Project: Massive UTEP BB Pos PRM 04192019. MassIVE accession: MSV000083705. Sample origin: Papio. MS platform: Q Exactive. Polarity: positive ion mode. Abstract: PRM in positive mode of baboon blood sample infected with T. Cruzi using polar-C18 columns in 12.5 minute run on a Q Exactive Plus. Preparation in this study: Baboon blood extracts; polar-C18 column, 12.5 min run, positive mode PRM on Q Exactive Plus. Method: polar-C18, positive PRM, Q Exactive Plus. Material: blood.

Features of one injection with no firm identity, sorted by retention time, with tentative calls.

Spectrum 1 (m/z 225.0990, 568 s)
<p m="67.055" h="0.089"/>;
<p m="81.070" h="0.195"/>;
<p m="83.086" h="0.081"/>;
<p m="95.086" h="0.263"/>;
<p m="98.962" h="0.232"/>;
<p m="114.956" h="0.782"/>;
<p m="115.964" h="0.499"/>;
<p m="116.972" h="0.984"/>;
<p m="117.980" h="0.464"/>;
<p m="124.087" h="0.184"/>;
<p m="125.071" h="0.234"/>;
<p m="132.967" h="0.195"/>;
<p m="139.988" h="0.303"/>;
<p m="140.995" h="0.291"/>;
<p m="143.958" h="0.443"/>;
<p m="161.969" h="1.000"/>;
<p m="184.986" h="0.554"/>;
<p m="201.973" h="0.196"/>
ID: Reads as inorganic or metal-containing ion. This scan alone may not settle the call. Confidence 0.78.

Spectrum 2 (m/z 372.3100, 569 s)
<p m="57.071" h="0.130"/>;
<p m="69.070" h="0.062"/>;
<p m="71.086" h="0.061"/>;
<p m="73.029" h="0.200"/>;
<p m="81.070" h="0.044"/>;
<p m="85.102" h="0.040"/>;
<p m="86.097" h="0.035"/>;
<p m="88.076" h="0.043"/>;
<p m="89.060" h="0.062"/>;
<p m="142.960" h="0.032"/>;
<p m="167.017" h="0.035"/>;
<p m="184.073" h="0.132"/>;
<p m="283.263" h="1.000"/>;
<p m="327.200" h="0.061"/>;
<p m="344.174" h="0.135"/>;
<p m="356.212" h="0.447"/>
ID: Tentative composition C21H42NO4+. This scan alone may not settle the call. Confidence 0.70.
Fragment ions: 283.263 = C18H35O2+ loss of C3H7NO2; 88.076 = C4H10NO+; 85.102 = C6H13+; 81.070 = C6H9+; 73.029 = C3H5O2+; 71.086 = C5H11+; 69.070 = C5H9+; 57.071 = C4H9+

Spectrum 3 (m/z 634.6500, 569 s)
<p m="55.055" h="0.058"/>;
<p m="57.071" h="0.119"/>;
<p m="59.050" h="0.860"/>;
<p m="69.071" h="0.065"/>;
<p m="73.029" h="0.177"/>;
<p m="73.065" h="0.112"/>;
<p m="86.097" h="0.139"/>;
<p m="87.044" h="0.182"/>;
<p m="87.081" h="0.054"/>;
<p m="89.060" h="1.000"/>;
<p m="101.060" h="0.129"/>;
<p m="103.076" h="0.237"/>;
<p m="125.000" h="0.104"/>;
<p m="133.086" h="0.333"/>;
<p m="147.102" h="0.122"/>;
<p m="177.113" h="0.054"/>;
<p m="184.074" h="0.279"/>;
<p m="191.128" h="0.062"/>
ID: Fragments with one fitting formula: 89.060 C4H9O2+, 87.044 C4H7O2+, 86.097 C5H12N+, 73.029 C3H5O2+, 69.071 C5H9+, 59.050 C3H7O+, 57.071 C4H9+, 55.055 C4H7+. No formula scored well. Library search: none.

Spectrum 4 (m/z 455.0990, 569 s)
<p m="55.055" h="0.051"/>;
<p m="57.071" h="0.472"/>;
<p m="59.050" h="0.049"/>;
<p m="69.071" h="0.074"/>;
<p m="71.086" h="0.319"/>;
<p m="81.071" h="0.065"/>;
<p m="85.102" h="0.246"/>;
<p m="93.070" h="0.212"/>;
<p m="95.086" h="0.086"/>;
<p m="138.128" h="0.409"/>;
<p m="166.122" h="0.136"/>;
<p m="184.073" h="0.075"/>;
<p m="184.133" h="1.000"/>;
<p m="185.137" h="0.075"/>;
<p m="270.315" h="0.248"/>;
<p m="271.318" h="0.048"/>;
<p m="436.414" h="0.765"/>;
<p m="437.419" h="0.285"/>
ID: Fragments with one fitting formula: 95.086 C7H11+, 93.070 C7H9+, 85.102 C6H13+, 81.071 C6H9+, 71.086 C5H11+, 69.071 C5H9+, 57.071 C4H9+, 55.055 C4H7+. No formula scored well. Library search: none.

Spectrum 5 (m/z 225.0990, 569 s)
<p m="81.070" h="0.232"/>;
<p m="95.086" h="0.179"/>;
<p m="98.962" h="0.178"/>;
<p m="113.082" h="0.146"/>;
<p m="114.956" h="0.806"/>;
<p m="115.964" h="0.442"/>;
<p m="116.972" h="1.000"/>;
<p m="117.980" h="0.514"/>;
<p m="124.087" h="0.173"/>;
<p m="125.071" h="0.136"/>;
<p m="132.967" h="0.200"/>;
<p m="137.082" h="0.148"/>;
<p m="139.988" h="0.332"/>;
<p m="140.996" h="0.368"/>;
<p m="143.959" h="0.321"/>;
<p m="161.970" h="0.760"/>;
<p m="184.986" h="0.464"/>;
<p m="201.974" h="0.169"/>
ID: Reads as inorganic or metal-containing ion. This scan alone may not settle the call. Confidence 0.78.

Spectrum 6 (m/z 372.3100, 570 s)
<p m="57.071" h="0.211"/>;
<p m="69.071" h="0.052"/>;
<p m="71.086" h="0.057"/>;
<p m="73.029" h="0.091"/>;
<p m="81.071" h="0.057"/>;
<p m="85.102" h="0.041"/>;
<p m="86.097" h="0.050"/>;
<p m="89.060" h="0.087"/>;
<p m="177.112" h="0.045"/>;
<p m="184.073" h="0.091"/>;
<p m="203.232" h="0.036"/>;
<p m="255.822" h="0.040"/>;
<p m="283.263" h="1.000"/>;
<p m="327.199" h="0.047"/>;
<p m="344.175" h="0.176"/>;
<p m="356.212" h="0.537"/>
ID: Tentative composition C21H42NO4+. This scan alone may not settle the call. Confidence 0.70.
Fragment ions: 283.263 = C18H35O2+ loss of C3H7NO2; 86.097 = C5H12N+; 85.102 = C6H13+; 81.071 = C6H9+; 73.029 = C3H5O2+; 71.086 = C5H11+; 69.071 = C5H9+; 57.071 = C4H9+

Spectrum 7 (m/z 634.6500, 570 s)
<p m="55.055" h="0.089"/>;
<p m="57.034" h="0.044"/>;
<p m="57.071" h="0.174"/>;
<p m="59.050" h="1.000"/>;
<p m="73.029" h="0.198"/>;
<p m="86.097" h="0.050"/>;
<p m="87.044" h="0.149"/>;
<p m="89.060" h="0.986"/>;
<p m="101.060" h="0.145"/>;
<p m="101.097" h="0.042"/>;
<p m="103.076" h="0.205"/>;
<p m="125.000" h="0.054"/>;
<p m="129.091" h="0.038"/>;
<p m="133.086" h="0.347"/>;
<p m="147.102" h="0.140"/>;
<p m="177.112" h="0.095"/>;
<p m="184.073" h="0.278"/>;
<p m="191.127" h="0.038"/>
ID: Fragments with one fitting formula: 89.060 C4H9O2+, 87.044 C4H7O2+, 86.097 C5H12N+, 73.029 C3H5O2+, 59.050 C3H7O+, 57.071 C4H9+, 55.055 C4H7+. No formula scored well. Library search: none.

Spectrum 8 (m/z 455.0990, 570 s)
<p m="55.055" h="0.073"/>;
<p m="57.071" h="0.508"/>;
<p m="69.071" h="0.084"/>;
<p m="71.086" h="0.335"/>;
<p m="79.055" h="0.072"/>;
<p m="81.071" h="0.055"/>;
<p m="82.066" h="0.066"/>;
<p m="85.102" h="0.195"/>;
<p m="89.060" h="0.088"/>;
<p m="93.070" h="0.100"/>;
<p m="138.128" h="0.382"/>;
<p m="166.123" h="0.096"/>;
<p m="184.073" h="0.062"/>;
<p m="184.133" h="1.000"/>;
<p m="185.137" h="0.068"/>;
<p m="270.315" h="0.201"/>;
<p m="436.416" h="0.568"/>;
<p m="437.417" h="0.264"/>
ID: Fragments with one fitting formula: 93.070 C7H9+, 89.060 C4H9O2+, 85.102 C6H13+, 82.066 C5H8N+, 81.071 C6H9+, 79.055 C6H7+, 71.086 C5H11+, 69.071 C5H9+, 57.071 C4H9+, 55.055 C4H7+. No formula scored well. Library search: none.

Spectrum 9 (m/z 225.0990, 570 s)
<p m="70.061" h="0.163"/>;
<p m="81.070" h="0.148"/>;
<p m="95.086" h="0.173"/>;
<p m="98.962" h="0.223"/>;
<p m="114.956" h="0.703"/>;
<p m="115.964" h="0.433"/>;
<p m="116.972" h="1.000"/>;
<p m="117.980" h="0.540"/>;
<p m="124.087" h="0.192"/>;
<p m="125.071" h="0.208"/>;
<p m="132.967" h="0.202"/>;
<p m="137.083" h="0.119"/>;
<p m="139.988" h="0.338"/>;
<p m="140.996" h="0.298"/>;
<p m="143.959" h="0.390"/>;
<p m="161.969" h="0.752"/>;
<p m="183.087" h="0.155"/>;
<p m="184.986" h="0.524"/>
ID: Reads as inorganic or metal-containing ion. This scan alone may not settle the call. Confidence 0.78.

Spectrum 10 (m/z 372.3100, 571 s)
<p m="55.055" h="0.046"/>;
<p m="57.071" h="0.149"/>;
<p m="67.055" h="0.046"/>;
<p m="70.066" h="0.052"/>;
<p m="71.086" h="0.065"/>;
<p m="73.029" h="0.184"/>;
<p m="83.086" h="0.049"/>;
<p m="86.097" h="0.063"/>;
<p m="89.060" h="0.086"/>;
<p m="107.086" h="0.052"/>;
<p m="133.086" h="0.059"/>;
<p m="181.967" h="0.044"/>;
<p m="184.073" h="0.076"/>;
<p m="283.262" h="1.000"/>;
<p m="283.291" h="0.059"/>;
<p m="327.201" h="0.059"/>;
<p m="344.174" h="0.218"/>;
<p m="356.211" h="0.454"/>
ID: Tentative composition C21H42NO4+. This scan alone may not settle the call. Confidence 0.70.
Fragment ions: 283.262 = C18H35O2+ loss of C3H7NO2; 107.086 = C8H11+; 86.097 = C5H12N+; 83.086 = C6H11+; 73.029 = C3H5O2+; 71.086 = C5H11+; 70.066 = C4H8N+; 67.055 = C5H7+; 57.071 = C4H9+; 55.055 = C4H7+

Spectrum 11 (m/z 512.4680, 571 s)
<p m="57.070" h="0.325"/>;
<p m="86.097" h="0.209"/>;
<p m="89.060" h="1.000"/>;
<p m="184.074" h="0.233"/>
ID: Tentative composition C31H62NO4+. This scan alone may not settle the call. Confidence 0.87.
Fragment ions: 86.097 = C5H12N+; 57.070 = C4H9+

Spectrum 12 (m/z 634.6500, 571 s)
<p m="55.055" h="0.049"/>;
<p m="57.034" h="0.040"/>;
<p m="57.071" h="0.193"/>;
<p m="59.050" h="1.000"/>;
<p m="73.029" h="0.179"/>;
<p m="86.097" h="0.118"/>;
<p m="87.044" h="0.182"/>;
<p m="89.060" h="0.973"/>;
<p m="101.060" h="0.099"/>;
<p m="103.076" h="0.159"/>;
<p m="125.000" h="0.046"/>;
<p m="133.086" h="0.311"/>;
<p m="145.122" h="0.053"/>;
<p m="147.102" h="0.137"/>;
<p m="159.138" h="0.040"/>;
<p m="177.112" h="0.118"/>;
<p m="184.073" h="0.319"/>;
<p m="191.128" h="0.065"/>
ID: Fragments with one fitting formula: 89.060 C4H9O2+, 87.044 C4H7O2+, 86.097 C5H12N+, 73.029 C3H5O2+, 59.050 C3H7O+, 57.071 C4H9+. No formula scored well. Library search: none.

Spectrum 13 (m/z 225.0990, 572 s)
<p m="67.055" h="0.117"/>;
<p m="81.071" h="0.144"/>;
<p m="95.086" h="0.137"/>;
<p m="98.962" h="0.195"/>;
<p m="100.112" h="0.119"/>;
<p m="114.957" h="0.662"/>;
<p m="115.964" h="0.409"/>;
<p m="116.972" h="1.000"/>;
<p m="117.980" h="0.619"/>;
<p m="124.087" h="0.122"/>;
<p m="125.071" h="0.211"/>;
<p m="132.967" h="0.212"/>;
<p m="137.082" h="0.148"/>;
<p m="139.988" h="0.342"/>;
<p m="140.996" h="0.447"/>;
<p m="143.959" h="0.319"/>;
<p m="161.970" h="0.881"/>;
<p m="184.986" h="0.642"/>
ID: Reads as inorganic or metal-containing ion. This scan alone may not settle the call. Confidence 0.78.

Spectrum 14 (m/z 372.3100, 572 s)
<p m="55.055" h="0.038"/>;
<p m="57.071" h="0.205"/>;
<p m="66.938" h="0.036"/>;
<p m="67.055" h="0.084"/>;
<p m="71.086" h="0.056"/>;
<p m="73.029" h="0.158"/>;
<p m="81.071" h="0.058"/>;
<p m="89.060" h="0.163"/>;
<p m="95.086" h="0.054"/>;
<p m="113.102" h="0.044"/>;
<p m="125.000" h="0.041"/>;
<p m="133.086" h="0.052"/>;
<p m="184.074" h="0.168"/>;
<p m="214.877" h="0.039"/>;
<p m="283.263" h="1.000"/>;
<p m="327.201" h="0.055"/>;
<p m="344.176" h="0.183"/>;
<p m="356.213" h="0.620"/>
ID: Tentative composition C21H42NO4+. Confidence 0.72.
Fragment ions: 283.263 = C18H35O2+ loss of C3H7NO2; 95.086 = C7H11+; 81.071 = C6H9+; 73.029 = C3H5O2+; 71.086 = C5H11+; 67.055 = C5H7+; 57.071 = C4H9+

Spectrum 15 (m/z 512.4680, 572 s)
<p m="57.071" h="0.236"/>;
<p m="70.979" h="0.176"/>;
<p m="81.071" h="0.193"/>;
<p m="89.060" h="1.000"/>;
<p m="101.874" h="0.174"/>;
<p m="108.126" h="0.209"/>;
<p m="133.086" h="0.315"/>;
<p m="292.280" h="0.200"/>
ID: Tentative composition C31H62NO4+. Confidence 0.58.
Fragment ions: 81.071 = C6H9+; 57.071 = C4H9+

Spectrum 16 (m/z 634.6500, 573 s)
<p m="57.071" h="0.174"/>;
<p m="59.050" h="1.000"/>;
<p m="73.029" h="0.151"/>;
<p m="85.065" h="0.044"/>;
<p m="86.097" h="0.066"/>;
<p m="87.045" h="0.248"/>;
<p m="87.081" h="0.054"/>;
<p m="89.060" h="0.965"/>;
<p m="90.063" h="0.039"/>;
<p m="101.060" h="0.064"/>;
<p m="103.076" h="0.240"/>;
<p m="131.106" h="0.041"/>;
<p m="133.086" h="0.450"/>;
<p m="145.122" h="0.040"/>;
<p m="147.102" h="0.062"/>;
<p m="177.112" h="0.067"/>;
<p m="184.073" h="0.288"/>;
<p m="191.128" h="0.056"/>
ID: Fragments with one fitting formula: 89.060 C4H9O2+, 87.045 C4H7O2+, 86.097 C5H12N+, 73.029 C3H5O2+, 59.050 C3H7O+, 57.071 C4H9+. No formula scored well. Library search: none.

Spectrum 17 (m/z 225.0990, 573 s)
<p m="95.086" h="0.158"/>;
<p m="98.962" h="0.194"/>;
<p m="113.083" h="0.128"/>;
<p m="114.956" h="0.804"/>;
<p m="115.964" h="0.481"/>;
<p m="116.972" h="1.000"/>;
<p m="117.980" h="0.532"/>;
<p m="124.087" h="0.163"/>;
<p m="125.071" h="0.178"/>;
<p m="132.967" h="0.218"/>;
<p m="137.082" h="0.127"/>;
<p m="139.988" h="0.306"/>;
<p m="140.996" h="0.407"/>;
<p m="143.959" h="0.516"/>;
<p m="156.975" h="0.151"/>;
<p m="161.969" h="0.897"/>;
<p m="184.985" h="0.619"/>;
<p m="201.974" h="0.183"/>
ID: Reads as inorganic or metal-containing ion. This scan alone may not settle the call. Confidence 0.78.

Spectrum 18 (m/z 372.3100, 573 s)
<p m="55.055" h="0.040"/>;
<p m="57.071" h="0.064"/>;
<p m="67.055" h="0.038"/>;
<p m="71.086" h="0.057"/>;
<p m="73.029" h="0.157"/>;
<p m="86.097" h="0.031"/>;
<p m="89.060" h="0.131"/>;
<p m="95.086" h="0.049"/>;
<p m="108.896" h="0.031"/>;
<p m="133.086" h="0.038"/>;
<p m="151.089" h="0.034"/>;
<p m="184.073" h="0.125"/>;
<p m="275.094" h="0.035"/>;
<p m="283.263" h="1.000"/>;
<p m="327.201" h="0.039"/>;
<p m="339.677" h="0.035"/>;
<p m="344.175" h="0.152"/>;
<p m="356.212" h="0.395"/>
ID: Tentative composition C21H42NO4+. Confidence 0.72.
Fragment ions: 283.263 = C18H35O2+ loss of C3H7NO2; 95.086 = C7H11+; 73.029 = C3H5O2+; 71.086 = C5H11+; 57.071 = C4H9+; 55.055 = C4H7+

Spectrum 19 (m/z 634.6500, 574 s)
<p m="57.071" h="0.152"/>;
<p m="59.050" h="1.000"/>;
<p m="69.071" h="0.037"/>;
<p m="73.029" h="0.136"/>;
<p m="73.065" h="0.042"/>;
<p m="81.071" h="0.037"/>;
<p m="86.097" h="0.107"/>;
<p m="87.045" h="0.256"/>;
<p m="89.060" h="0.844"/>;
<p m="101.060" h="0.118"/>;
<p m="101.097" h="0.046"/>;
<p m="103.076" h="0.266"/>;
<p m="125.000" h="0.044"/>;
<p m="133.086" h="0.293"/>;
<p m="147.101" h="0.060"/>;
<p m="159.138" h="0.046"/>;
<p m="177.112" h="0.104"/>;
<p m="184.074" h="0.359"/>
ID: Fragments with one fitting formula: 89.060 C4H9O2+, 87.045 C4H7O2+, 86.097 C5H12N+, 73.029 C3H5O2+, 59.050 C3H7O+, 57.071 C4H9+. No formula scored well. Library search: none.

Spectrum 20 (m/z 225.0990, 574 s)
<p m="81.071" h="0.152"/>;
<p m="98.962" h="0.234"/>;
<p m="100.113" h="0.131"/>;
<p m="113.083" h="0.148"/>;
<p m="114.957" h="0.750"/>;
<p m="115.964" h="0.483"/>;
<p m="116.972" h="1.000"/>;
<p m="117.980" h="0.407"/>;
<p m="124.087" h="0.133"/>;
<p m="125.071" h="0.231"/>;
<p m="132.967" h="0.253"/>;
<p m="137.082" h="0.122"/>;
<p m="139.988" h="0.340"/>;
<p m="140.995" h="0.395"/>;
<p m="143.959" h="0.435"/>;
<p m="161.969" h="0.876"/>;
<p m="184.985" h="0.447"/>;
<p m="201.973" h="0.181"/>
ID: Reads as inorganic or metal-containing ion. This scan alone may not settle the call. Confidence 0.78.

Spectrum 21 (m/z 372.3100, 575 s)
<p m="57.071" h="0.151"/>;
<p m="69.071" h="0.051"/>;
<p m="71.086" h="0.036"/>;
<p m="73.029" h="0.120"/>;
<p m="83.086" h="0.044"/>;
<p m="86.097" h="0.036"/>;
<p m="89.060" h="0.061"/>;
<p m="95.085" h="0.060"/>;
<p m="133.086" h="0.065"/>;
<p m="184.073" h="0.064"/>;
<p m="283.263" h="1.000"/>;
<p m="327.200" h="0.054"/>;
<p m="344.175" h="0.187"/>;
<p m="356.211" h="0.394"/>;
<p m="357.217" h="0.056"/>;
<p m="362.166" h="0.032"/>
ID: Tentative composition C21H42NO4+. This scan alone may not settle the call. Confidence 0.70.
Fragment ions: 283.263 = C18H35O2+ loss of C3H7NO2; 95.085 = C7H11+; 83.086 = C6H11+; 73.029 = C3H5O2+; 69.071 = C5H9+; 57.071 = C4H9+

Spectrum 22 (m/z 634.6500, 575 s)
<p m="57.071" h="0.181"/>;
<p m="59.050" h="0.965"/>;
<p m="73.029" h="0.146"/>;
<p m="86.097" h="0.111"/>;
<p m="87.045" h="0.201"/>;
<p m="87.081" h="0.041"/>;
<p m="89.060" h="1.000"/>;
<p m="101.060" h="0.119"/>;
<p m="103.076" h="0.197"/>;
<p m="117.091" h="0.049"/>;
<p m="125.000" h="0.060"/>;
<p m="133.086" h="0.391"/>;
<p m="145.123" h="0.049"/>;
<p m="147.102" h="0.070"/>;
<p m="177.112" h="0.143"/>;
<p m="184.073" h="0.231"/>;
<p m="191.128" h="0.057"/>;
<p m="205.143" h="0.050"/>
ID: Fragments with one fitting formula: 89.060 C4H9O2+, 87.045 C4H7O2+, 86.097 C5H12N+, 73.029 C3H5O2+, 59.050 C3H7O+, 57.071 C4H9+. No formula scored well. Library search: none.

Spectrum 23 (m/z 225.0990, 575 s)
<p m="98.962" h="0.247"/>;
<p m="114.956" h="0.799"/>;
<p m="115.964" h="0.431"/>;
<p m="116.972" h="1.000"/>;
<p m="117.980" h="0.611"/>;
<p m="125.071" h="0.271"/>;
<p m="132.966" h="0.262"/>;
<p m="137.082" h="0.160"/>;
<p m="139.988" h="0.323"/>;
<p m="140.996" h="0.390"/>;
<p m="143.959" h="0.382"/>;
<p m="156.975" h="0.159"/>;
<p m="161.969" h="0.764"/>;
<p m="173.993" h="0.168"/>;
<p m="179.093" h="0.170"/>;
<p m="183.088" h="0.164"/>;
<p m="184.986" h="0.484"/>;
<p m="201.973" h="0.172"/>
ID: Reads as inorganic or metal-containing ion. This scan alone may not settle the call. Confidence 0.78.

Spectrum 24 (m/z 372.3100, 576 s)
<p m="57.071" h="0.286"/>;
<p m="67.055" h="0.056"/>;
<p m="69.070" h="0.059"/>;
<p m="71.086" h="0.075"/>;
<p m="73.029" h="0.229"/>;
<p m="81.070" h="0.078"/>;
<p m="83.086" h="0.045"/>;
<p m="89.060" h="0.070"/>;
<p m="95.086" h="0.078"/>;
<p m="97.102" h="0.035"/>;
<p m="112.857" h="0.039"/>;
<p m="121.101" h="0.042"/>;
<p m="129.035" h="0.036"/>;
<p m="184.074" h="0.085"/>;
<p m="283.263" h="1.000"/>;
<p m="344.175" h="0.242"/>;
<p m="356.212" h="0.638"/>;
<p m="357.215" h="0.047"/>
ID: Tentative composition C21H42NO4+. This scan alone may not settle the call. Confidence 0.70.
Fragment ions: 283.263 = C18H35O2+ loss of C3H7NO2; 121.101 = C9H13+; 95.086 = C7H11+; 83.086 = C6H11+; 81.070 = C6H9+; 73.029 = C3H5O2+; 71.086 = C5H11+; 69.070 = C5H9+; 67.055 = C5H7+; 57.071 = C4H9+

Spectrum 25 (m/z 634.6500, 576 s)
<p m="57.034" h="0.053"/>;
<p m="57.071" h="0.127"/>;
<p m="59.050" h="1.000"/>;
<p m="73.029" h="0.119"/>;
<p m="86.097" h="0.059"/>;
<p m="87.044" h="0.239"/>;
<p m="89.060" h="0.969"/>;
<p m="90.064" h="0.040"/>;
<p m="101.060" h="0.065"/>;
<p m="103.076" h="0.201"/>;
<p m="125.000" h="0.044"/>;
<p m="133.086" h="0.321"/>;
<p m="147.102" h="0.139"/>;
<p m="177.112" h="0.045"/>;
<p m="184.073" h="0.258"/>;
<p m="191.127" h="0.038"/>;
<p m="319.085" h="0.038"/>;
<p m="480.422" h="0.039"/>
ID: Fragments with one fitting formula: 89.060 C4H9O2+, 87.044 C4H7O2+, 86.097 C5H12N+, 73.029 C3H5O2+, 59.050 C3H7O+, 57.071 C4H9+, 57.034 C3H5O+. No formula scored well. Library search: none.
